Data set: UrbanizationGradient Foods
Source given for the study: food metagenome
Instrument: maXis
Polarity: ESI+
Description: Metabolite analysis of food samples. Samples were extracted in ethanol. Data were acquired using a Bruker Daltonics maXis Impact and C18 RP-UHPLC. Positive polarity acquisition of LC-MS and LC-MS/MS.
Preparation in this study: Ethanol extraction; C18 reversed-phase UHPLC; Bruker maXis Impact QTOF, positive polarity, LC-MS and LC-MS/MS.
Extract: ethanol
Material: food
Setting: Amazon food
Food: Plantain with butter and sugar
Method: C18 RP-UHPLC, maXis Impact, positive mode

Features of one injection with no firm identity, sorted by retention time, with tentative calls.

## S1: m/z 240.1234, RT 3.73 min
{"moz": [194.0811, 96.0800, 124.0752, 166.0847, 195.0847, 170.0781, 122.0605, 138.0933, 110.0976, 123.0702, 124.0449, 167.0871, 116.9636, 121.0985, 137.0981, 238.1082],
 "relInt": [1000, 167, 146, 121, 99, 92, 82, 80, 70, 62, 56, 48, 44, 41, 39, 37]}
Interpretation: Ion C12H18NO4+, likely [M+H]+ of C12H17NO4; structure open. Estimated probability 0.76.
Peaks: 194.0811 C10H12NO3+ (C2H6O lost); 124.0752 C7H10NO+; 122.0605 C7H8NO+; 96.0800 C6H10N+
Structure candidates for C12H17NO4 [M+H]+, most likely first: 29% CCOC(=O)c1[nH]c(C)c(C(=O)OCC)c1C; 71% none of these

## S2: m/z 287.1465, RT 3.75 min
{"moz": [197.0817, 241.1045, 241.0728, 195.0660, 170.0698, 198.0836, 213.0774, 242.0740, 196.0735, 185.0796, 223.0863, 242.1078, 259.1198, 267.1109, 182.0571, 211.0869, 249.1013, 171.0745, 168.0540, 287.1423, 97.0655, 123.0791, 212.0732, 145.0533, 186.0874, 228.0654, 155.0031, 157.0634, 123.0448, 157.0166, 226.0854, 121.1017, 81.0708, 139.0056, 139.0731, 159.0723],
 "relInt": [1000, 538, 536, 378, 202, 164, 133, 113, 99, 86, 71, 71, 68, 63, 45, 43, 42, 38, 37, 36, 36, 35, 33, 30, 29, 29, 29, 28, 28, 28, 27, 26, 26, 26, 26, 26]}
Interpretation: Tentative composition C12H24NaO6+.

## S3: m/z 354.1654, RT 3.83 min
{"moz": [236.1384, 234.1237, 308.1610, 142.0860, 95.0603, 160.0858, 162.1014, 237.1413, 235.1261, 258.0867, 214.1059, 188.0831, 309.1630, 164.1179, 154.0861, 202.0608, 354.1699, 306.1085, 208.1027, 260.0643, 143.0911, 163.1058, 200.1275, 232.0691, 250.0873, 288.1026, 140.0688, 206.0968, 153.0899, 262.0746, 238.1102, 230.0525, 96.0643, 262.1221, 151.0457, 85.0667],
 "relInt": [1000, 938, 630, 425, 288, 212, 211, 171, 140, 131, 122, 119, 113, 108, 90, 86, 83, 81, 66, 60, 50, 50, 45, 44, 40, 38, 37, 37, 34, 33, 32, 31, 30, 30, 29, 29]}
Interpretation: Losses from the precursor: CH2O2 to 308.1610. Small ions: 164.1179 C9H14N3+, 95.0603 C5H7N2+. No formula scored well. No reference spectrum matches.

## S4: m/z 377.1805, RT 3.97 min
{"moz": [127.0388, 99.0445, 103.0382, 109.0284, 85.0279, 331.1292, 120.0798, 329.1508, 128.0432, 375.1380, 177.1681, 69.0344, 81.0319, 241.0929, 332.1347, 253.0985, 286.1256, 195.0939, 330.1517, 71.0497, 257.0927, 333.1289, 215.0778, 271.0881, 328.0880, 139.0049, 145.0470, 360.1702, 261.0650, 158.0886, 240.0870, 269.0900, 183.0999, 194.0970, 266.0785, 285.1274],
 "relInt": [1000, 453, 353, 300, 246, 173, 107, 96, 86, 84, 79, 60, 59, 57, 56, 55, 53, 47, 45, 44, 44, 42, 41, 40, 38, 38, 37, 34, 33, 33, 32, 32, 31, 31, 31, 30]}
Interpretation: Small ions: 103.0382 C4H7O3+, 99.0445 C5H7O2+, 85.0279 C4H5O2+, 69.0344 C4H5O+. No formula scored well. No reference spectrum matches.

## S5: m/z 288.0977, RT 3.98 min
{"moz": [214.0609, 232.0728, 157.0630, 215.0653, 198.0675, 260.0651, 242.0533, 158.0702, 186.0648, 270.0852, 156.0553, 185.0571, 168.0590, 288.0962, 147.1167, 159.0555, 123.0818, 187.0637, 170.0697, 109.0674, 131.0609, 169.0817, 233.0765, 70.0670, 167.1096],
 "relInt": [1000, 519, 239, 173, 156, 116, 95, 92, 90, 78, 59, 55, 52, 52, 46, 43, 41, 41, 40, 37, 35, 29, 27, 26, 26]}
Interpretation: Losses from the precursor: C2H4 to 260.0651. Formula candidates: C14H14N3O4+ (52% of fragment height). Top candidate: [M+H]+ of C14H13N3O4. Assuming C14H14N3O4+: peaks explained: 214.0609 C11H8N3O2+, 159.0555 C9H7N2O+, 156.0553 C9H6N3+. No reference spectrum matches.

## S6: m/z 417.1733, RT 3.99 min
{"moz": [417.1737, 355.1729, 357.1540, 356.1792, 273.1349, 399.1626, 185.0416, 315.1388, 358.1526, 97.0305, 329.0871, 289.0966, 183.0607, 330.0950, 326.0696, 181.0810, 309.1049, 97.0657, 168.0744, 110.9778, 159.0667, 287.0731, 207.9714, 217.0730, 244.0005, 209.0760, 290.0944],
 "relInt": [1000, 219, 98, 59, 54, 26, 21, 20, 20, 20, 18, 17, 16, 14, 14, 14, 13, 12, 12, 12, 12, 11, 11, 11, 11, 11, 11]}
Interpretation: Tentatively CCCC(C)OC1OC(COC(=O)CC(C)(O)CC(=O)O)C(O)C(O)C1O or a related isomer (C17H30O10, [M+Na]+). Estimated probability 0.70.
Peaks: 417.1737 C17H30NaO10+ (precursor); 399.1626 C17H28NaO9+ (H2O lost); 355.1729 C16H28NaO7+ (CH2O3 lost); 287.0731 C10H16NaO8+; 273.1349 C13H21O6+; 185.0416 C6H10NaO5+; 97.0657 C6H9O+
Structure candidates for C17H30O10 [M+Na]+, most likely first: 70% CCCC(C)OC1OC(COC(=O)CC(C)(O)CC(=O)O)C(O)C(O)C1O; 30% none of these

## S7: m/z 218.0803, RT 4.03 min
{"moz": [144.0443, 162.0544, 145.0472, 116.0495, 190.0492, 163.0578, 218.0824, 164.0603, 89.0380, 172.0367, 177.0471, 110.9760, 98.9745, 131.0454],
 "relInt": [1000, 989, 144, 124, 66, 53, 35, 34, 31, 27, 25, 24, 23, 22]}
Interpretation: Formula candidates: C12H12NO3+ (64% of fragment height). Top candidate: [M+H]+ of C12H11NO3. Assuming C12H12NO3+: fragments: 190.0492 C10H8NO3+, 162.0544 C9H8NO2+, 144.0443 C9H6NO+, 116.0495 C8H6N+. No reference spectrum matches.

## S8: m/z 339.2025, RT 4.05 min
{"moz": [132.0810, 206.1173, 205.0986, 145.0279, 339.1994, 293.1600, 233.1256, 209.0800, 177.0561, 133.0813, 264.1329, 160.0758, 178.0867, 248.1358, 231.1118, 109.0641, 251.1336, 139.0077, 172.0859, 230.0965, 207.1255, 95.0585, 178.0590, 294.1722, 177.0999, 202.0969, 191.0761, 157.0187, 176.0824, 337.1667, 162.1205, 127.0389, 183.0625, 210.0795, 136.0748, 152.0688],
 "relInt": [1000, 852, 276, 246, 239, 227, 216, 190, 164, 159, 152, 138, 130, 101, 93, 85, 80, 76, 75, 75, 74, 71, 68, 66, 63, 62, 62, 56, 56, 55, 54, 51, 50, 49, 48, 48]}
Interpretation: Losses from the precursor: C2H6O to 293.1600. Small ions: 132.0810 C9H10N+. Formula candidates: C16H27N4O4+ (68% of fragment height). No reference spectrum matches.

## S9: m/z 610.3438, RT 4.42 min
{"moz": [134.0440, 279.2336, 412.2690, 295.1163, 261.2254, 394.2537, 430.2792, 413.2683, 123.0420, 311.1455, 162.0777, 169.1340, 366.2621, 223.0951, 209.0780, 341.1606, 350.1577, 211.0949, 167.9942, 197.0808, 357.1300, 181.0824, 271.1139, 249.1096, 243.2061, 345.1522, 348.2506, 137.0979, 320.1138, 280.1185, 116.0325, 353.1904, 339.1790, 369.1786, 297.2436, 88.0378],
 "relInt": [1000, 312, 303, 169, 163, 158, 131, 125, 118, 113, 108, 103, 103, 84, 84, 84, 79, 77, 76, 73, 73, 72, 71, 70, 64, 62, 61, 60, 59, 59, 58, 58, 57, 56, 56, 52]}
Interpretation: Losses from the precursor: C6H12O6 to 430.2792. Small ions: 169.1340 C9H17N2O+. No formula scored well. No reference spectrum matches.

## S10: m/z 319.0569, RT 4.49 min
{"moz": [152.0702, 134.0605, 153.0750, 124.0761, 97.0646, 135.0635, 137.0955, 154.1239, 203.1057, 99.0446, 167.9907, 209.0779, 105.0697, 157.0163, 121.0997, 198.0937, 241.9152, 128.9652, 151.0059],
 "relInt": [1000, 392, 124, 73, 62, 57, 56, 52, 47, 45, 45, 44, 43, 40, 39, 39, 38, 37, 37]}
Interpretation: Formula candidates: C9H16N2NaO7S+ (80% of fragment height). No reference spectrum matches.

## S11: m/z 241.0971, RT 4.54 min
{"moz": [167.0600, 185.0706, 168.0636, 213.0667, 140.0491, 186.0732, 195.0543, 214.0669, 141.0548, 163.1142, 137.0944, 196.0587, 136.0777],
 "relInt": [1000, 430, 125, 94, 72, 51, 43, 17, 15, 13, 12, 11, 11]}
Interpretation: Tentatively CCOC(=O)c1cc2c(cn1)[nH]c1ccccc12 (C14H12N2O2, [M+H]+). Class: Indoles and derivatives. Estimated probability 0.70.
Peaks: 213.0667 C12H9N2O2+ (C2H4 lost); 195.0543 C12H7N2O+ (C2H6O lost); 185.0706 C11H9N2O+ (C3H4O lost); 167.0600 C11H7N2+ (C3H6O2 lost); 140.0491 C10H6N+
Structure candidates for C14H12N2O2 [M+H]+, most likely first: 70% CCOC(=O)c1cc2c(cn1)[nH]c1ccccc12; 14% 1-Ethoxycarbonyl-beta-carboline, CCOC(=O)c1nccc2c1[nH]c1ccccc12; 16% none of these

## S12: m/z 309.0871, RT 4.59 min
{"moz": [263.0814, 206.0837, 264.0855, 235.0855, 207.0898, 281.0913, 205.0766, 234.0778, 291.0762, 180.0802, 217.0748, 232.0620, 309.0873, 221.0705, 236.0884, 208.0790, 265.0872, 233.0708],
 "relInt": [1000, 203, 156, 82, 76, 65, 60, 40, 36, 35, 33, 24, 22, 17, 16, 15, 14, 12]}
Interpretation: [M+H]+ of C17H12N2O4, probably Flazin, O=C(O)c1cc2c([nH]c3ccccc32)c(-c2ccc(CO)o2)n1. Estimated probability 0.81.
Peaks: 309.0873 C17H13N2O4+ (precursor); 281.0913 C16H13N2O3+ (CO lost); 263.0814 C16H11N2O2+ (CH2O2 lost); 235.0855 C15H11N2O+ (C2H2O3 lost); 206.0837 C14H10N2+•; 205.0766 C14H9N2+
Structure candidates for C17H12N2O4 [M+H]+, most likely first: 81% Flazin, O=C(O)c1cc2c([nH]c3ccccc32)c(-c2ccc(CO)o2)n1; 19% none of these

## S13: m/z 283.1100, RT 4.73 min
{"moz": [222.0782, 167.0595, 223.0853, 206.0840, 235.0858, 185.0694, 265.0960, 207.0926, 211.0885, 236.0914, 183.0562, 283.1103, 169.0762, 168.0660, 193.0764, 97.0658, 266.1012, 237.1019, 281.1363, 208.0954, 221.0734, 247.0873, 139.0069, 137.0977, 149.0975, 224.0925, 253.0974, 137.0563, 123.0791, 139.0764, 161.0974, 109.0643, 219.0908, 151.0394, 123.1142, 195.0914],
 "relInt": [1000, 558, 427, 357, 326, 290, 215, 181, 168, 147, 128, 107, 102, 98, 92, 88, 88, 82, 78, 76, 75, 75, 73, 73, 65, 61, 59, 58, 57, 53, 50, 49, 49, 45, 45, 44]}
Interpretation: Ion C16H15N2O3+, likely [M+H]+ of C16H14N2O3; structure open. Estimated probability 0.81.
Peaks: 283.1103 C16H15N2O3+ (precursor); 265.0960 C16H13N2O2+ (H2O lost); 253.0974 C15H13N2O2+ (CH2O lost); 247.0873 C16H11N2O+ (2 H2O lost); 237.1019 C15H13N2O+ (CH2O2 lost); 235.0858 C15H11N2O+ (CH4O2 lost); 222.0782 C14H10N2O+•; 219.0908 C15H11N2+ (CH2O2 + H2O lost); 207.0926 C14H11N2+ (C2H4O3 lost); 206.0840 C14H10N2+•; 195.0914 C13H11N2+ (C3H4O3 lost); 193.0764 C13H9N2+ (C3H6O3 lost); 183.0562 C11H7N2O+; 169.0762 C11H9N2+; 168.0660 C8H10NO3+; 167.0595 C11H7N2+; 151.0394 C8H7O3+; 139.0764 C8H11O2+; 109.0643 C7H9O+; 97.0658 C6H9O+
Structure candidates, most likely first: 13% O=C(CO)CCC(=O)c1nccc2c1[nH]c1ccccc12 as [M+H]+ (in silico); 7% 3,4,5-trihydroxy-1-(9H-pyrido[3,4-b]indol-1-yl)pentan-1-one, O=C(CC(O)C(O)CO)c1nccc2c1[nH]c1ccccc12 as [M+H-H2O]+; 3% OCC(O)C1C=C(O)c2nccc3c4ccccc4n1c23 as [M+H]+ (in silico); 77% none of these

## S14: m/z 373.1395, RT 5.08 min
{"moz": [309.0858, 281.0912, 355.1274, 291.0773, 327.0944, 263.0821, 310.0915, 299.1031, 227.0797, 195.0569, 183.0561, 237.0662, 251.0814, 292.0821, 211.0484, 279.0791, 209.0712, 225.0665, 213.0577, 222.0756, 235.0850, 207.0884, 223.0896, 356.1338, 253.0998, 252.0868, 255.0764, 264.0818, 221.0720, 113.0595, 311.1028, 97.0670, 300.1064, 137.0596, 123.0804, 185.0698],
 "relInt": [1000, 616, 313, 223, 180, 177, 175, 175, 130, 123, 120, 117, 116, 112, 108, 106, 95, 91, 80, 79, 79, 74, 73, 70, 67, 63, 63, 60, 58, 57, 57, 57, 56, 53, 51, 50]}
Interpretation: Losses from the precursor: H2O to 355.1274, C6H10O4 to 227.0797. Formula candidates: C19H21N2O6+ (82% of fragment height). Top candidate: [M+H]+ of C19H20N2O6. Assuming C19H21N2O6+: assigned ions: 355.1274 C19H19N2O5+, 311.1028 C17H15N2O4+, 309.0858 C17H13N2O4+, 299.1031 C16H15N2O4+, 292.0821 C14H14NO6+, 291.0773 C17H11N2O3+, 281.0912 C16H13N2O3+, 263.0821 C16H11N2O2+, 255.0764 C14H11N2O3+, 252.0868 C12H14NO5+, 251.0814 C15H11N2O2+, 237.0662 C14H9N2O2+, 225.0665 C13H9N2O2+, 222.0756 C11H12NO4+, 221.0720 C14H9N2O+, 209.0712 C13H9N2O+, 183.0561 C11H7N2O+, 137.0596 C8H9O2+, 123.0804 C8H11O+, 113.0595 C6H9O2+. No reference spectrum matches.

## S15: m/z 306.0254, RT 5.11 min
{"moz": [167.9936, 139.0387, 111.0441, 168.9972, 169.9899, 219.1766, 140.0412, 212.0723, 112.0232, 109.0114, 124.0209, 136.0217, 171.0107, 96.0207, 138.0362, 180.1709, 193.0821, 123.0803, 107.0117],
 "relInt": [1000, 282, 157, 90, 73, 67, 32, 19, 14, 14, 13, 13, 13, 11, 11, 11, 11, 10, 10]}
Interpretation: Ion C14H12NO3S2+, likely [M+H]+ of C14H11NO3S2; structure open. Estimated probability 0.77.
Peaks: 169.9899 C6H4NO3S+; 167.9936 C7H6NS2+; 139.0387 C7H7O3+; 111.0441 C6H7O2+

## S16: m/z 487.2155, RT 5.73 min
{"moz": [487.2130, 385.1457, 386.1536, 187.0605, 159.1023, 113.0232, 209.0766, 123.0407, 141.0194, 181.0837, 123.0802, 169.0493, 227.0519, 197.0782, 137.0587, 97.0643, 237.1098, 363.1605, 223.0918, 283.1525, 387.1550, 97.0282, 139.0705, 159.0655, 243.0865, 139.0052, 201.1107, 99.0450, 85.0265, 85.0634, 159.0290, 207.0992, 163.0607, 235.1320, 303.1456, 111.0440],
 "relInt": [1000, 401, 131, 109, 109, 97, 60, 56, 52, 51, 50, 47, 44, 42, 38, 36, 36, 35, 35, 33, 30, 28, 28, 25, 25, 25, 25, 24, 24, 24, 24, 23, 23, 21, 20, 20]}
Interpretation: Ion C21H36NaO11+, likely [M+Na]+ of C21H36O11; structure open. Estimated probability 0.77.
Peaks: 487.2130 C21H36NaO11+ (precursor); 385.1457 C16H26NaO9+; 363.1605 C14H28NaO9+; 303.1456 C14H23O7+; 243.0865 C11H15O6+; 237.1098 C11H18NaO4+; 235.1320 C14H19O3+; 227.0519 C8H12NaO6+; 207.0992 C10H16NaO3+; 201.1107 C8H18NaO4+; 197.0782 C8H14NaO4+; 187.0605 C8H11O5+; 181.0837 C8H14NaO3+; 169.0493 C8H9O4+; 163.0607 C6H11O5+; 159.1023 C8H15O3+; 159.0655 C7H11O4+; 159.0290 C6H7O5+; 137.0587 C8H9O2+; 123.0802 C8H11O+; 113.0232 C5H5O3+; 111.0440 C6H7O2+; 99.0450 C5H7O2+; 97.0643 C6H9O+; 97.0282 C5H5O2+; 85.0265 C2H6NaO2+
Structure candidates for C21H36O11 [M+Na]+, most likely first: 32% CC(C)CC(=O)OC1OCC(COC2OC(CO)C(O)C(O)C2O)C2CC(O)C(C)(O)C12; 68% none of these
